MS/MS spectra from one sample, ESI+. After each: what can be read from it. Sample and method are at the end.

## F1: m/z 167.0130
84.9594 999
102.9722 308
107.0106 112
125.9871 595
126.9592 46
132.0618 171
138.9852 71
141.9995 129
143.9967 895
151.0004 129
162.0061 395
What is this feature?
Reads as inorganic or metal-containing ion. Confidence 0.80. Retention time: 231 s.

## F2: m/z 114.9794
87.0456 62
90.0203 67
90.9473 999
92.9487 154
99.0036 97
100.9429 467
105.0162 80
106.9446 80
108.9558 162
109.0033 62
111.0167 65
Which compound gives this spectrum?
Reads as inorganic or metal-containing ion. Confidence 0.80. Retention time: 900 s.

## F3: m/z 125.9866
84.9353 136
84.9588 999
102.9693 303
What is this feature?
Reads as inorganic or metal-containing ion. Confidence 0.80. Retention time: 309 s.

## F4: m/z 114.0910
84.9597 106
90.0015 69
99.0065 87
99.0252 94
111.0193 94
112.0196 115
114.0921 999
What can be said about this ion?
Tentative composition C6H12NO+. Retention time: 525 s.

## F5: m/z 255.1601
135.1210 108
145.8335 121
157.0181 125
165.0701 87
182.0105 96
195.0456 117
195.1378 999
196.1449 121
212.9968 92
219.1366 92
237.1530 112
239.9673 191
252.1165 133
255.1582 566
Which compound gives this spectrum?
Neutral losses: C2H4O2 to 195.1378. Candidate ion formulas, none certain: C14H23O4+ (score 0.17, explains 25%). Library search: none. Retention time: 313 s.

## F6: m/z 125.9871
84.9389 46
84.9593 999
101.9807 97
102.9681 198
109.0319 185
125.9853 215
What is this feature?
Reads as inorganic or metal-containing ion. Confidence 0.80. Retention time: 375 s.

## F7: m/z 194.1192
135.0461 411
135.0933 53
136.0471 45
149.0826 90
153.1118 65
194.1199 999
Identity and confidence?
Neutral losses: C3H9N to 135.0461. Candidate ion formulas, none certain: C8H20NO2S+ (score 0.10, explains 39%). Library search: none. Retention time: 880 s.

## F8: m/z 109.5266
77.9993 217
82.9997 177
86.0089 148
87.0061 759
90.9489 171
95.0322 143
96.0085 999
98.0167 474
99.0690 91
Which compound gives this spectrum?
No confident formula. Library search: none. Retention time: 414 s.

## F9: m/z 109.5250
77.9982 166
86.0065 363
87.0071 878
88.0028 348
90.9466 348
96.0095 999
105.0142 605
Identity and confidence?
No confident formula. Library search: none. Retention time: 371 s.

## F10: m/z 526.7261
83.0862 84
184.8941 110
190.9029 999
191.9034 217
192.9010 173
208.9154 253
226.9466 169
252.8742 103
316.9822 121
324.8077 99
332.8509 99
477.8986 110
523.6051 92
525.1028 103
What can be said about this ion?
Reads as inorganic or metal-containing ion. A better scan would help confirm this. Confidence 0.69. Retention time: 764 s.

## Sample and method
MS platform: maXis
Run details: run type: blank; method: reverse phase C18, ESI positive, maXis Impact HD
Data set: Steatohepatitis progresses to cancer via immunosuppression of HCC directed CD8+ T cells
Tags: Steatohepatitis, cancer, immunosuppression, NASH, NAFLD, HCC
